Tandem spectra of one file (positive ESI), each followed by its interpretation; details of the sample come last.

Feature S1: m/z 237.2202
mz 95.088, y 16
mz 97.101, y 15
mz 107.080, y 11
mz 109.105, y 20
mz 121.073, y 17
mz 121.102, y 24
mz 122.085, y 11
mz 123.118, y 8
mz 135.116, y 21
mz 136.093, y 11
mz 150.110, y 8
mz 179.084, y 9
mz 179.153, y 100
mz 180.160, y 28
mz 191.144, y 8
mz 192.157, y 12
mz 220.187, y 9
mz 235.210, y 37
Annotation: Tentative composition C16H29O+. Some main peaks are unassigned, so the spectrum may be mixed. RT 6.6 min.

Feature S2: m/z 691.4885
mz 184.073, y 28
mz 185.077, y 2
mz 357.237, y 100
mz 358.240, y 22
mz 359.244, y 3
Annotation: Tentative composition C42H68NaO6+. Confidence 0.59. RT 7.0 min.
Fragment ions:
- 357.237: C21H34NaO3+

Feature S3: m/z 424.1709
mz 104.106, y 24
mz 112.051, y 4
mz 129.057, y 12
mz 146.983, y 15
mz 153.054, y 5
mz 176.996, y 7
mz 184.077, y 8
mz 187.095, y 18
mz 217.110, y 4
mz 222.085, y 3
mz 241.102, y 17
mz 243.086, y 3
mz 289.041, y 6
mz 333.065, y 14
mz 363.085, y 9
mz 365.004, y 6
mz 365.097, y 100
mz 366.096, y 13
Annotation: Neutral losses: C3H9N to 365.097. Fragments with one fitting formula: 104.106 C5H14NO+. RT 1.1 min.

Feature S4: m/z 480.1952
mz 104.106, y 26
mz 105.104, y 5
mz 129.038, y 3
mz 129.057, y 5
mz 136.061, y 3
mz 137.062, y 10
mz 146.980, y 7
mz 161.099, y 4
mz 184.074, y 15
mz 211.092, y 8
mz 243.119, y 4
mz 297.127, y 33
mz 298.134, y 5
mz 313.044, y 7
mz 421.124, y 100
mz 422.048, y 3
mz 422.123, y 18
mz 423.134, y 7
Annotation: Neutral losses: C3H9N to 421.124. Fragments with one fitting formula: 104.106 C5H14NO+. RT 2.2 min.

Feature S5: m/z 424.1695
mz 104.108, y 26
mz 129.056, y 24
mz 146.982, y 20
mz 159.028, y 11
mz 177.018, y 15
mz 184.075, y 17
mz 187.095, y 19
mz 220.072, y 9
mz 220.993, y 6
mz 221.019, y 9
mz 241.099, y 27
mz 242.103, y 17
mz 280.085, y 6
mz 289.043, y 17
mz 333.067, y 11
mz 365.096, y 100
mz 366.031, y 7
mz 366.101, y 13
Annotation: Neutral losses: C3H9N to 365.096. Fragments with one fitting formula: 104.108 C5H14NO+. RT 0.7 min.

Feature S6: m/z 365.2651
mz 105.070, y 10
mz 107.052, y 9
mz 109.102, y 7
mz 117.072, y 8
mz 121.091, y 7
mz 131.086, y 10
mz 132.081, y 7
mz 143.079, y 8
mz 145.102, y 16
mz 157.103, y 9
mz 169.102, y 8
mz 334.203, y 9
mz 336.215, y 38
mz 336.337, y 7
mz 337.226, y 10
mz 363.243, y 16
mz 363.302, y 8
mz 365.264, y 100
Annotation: Tentative composition C20H38NaO4+. Another ion of the same compound would help confirm this. RT 6.8 min.

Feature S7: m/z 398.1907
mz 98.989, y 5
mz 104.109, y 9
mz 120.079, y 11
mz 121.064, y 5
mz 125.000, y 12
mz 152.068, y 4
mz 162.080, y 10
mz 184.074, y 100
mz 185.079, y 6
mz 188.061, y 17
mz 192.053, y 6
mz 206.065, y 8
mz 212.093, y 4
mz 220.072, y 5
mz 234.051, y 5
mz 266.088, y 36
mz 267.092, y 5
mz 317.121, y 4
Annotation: Tentative composition C16H33NO8P+. This scan alone may not settle the call. Confidence 0.64. RT 2.2 min.
Chance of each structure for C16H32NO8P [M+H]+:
- 9% CCCCCC(=O)OCC(COP(=O)([O-])OCC[N+](C)(C)C)OC(C)=O
- 8% CCCC(=O)OCC(COP(=O)([O-])OCC[N+](C)(C)C)OC(=O)CCC
- 3% CCCCCC(=O)OC(COC(C)=O)COP(=O)([O-])OCC[N+](C)(C)C
- 80% not listed
Fragment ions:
- 220.072: C8H15NO4P+ (C8H18O4 lost)
- 212.093: C10H14NO4+ (C6H19O4P lost)
- 125.000: C2H6O4P+
- 121.064: C8H9O+

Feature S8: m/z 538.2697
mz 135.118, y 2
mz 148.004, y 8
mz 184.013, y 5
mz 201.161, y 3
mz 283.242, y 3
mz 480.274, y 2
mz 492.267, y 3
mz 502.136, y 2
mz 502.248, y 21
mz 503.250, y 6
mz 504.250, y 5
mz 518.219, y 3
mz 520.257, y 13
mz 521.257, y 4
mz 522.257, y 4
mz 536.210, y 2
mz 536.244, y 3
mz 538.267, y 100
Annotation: Tentative formulas, best first: C30H37FN3O5+, score 0.10. Neutral losses: H2O to 520.257, 2 H2O to 502.248, CH2O2 to 492.267. RT 3.8 min.

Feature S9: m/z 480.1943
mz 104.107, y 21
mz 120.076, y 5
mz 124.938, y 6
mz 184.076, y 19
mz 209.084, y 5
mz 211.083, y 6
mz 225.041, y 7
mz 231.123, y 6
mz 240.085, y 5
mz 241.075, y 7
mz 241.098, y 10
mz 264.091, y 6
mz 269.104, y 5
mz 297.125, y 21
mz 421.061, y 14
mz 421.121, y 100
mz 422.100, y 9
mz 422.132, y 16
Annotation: Neutral losses: C3H9N to 421.121. Fragments with one fitting formula: 104.107 C5H14NO+. RT 1.8 min.

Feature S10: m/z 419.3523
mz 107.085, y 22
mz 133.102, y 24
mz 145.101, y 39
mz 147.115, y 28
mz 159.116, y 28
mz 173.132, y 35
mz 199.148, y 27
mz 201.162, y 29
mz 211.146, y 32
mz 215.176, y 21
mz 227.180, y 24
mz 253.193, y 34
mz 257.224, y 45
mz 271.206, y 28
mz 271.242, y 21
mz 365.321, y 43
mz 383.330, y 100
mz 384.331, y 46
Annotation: Composition C27H47O3+; not identified further. Class: Steroids and steroid derivatives. This scan alone may not settle the call. Confidence 0.97. RT 5.3 min.
Chance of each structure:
- 14% CC(C)=CCCC(C)C1CCC2C3C(O)CC4CC(O)CCC4(C)C3CC(O)C12C as [M+H]+
- 4% 7alpha,12alpha-dihydroxy-5beta-cholestan-3-one, CC(C)CCCC(C)C1CCC2C3C(O)CC4CC(=O)CCC4(C)C3CC(O)C12C as [M+H]+
- 3% 5beta-cholestane-3alpha,7alpha,12alpha,26-tetrol, CC(CO)CCCC(C)C1CCC2C3C(O)CC4CC(O)CCC4(C)C3CC(O)C12C as [M+H-H2O]+
- 79% not listed
Fragment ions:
- 383.330: C27H43O+ (2 H2O lost)
- 365.321: C27H41+ (3 H2O lost)
- 271.242: C20H31+ (C7H16O3 lost)
- 257.224: C19H29+ (C8H18O3 lost)
- 227.180: C17H23+ (C10H24O3 lost)
- 211.146: C16H19+
- 201.162: C15H21+
- 199.148: C15H19+
- 173.132: C13H17+
- 159.116: C12H15+
- 147.115: C11H15+
- 145.101: C11H13+
- 133.102: C10H13+
- 107.085: C8H11+

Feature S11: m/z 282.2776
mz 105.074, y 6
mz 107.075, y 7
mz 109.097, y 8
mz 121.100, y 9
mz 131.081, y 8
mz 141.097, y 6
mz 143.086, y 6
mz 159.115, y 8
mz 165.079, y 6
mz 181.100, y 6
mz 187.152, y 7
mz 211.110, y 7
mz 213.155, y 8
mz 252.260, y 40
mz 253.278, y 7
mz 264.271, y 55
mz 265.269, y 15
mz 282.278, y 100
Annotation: Tentative composition C18H36NO+. RT 5.5 min.

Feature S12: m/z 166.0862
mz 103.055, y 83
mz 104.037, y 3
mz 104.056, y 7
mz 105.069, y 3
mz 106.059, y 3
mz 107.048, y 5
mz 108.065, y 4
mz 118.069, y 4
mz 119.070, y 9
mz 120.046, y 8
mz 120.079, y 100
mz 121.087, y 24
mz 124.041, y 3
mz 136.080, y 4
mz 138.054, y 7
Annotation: [M+H]+ of C9H11NO2; probably Phenylalanine, NC(Cc1ccccc1)C(=O)O or a near isomer. Class: Carboxylic acids and derivatives. Confidence 0.71. RT 1.4 min.
Chance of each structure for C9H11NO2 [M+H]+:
- 43% Phenylalanine, NC(Cc1ccccc1)C(=O)O
- 57% not listed
Fragment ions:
- 138.054: C7H8NO2+ (C2H4 lost)
- 120.079: C8H10N+ (CH2O2 lost)
- 120.046: C7H6NO+ (C2H6O lost)
- 107.048: C7H7O+ (C2H5NO lost)
- 103.055: C8H7+ (CH5NO2 lost)

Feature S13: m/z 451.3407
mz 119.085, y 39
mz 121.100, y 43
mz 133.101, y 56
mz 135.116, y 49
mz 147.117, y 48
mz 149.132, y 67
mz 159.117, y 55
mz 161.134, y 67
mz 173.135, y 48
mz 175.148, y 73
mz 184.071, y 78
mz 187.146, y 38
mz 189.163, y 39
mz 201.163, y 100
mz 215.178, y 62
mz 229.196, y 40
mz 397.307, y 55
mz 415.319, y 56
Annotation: Neutral losses: 2 H2O to 415.319, 3 H2O to 397.307. Fragments with one fitting formula: 159.117 C12H15+, 149.132 C11H17+, 147.117 C11H15+, 119.085 C9H11+. RT 5.7 min.

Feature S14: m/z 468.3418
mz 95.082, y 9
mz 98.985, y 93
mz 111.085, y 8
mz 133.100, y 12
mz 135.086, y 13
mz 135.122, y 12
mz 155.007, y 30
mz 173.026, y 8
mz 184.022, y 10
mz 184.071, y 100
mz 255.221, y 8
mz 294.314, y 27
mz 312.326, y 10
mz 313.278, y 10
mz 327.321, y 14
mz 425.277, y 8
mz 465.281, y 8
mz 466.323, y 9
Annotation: Tentative composition C23H51NO6P+. This scan alone may not settle the call. RT 6.5 min.

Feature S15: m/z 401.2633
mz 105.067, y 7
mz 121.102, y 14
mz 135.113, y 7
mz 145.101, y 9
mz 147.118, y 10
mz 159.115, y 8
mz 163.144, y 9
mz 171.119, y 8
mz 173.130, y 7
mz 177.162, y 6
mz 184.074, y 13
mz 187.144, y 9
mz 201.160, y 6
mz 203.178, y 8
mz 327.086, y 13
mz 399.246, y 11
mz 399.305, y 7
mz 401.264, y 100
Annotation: Fragments with one fitting formula: 145.101 C11H13+, 121.102 C9H13+. RT 6.9 min.

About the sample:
Source given for the study: animalia
MS platform: maXis
Preparation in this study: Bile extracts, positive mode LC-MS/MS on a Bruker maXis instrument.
Method: positive mode LC-MS/MS, maXis
Material: bile
Title: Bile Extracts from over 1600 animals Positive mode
Tags: Bile Acids, Animals, Bile Salts
